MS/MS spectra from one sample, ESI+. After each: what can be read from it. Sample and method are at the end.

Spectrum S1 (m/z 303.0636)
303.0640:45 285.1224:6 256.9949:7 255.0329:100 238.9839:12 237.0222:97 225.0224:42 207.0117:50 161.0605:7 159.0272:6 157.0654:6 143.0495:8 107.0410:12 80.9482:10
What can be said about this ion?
Tentative composition C14H16KO5+. Another ion of the same compound would help confirm this. Some main peaks are unassigned, so the spectrum may be mixed. RT = 0.8 min

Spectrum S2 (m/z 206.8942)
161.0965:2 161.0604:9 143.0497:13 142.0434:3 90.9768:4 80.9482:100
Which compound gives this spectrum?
Probably not a sample metabolite as such: salt cluster ion, CHO2Cl2Na4+. Confidence 0.94. RT = 0.6 min

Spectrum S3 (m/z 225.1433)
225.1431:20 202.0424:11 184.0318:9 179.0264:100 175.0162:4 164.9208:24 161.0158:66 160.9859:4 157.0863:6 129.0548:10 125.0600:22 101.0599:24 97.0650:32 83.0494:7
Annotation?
No confident formula. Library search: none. RT = 0.7 min

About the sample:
Source given for the study: environmental samples
Instrument: Q Exactive
Sample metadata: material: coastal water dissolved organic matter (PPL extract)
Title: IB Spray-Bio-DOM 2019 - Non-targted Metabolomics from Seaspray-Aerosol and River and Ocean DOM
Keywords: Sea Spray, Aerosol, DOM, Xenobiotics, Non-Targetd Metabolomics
